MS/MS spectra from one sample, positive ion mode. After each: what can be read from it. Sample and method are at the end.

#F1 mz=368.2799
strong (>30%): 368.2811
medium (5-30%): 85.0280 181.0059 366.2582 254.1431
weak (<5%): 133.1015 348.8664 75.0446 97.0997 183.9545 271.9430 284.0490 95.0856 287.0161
Best ion formula, uncertain: C21H38NO4+. Observed at 4.9 min.

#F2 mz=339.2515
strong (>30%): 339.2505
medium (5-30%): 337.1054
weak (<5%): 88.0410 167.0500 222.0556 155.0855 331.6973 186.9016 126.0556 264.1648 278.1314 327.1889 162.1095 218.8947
Best ion formula, uncertain: C18H36NaO4+. This scan alone may not settle the call. Observed at 4.9 min.

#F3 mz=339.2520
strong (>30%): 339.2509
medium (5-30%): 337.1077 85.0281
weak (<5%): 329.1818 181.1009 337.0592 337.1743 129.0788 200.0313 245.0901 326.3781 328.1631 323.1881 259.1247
Best ion formula, uncertain: C18H36NaO4+. This scan alone may not settle the call. Observed at 4.9 min.

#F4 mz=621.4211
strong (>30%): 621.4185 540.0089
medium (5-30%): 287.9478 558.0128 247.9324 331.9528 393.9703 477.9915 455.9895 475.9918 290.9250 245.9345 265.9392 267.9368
The ion is C30H62NaO11+. This ion alone may not settle the call. Much of the strong signal is not assigned to this ion. Observed at 4.9 min.

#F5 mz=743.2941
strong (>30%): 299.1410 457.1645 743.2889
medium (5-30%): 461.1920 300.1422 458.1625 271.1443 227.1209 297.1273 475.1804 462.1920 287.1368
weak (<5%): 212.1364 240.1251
Best ion formula, uncertain: C39H43N4O11+. Observed at 4.9 min.
Annotated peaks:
m/z 271.1443 C16H19N2O2+
m/z 462.1920 C27H28NO6+
m/z 475.1804 C22H27N4O8+
m/z 743.2889 precursor

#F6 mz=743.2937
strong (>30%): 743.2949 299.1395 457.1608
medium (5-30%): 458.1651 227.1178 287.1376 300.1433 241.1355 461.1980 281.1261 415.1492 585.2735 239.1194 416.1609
Best ion formula, uncertain: C39H43N4O11+. Observed at 4.9 min.
Annotated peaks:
m/z 227.1178 C14H15N2O+
m/z 239.1194 C15H15N2O+
m/z 287.1376 C16H19N2O3+
m/z 299.1395 C17H19N2O3+
m/z 743.2949 precursor

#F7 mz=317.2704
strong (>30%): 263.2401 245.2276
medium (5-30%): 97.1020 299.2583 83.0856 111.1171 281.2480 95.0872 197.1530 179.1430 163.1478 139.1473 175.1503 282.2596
The ion is C18H37O4+. This scan alone may not settle the call. Observed at 4.9 min.

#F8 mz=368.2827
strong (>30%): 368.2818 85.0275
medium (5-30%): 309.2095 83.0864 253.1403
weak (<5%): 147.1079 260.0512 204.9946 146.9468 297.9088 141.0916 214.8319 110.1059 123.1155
Best ion formula, uncertain: C21H38NO4+. Observed at 4.9 min.

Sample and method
Source: Homo sapiens
Mass spectrometer: impact
This injection: time: day 18; method: C18 reverse phase, ESI positive, Maxis Impact HD; clinical group: healthy; extract: ethanol-water (9:1); material: feces
Study: Malawi Legume Study
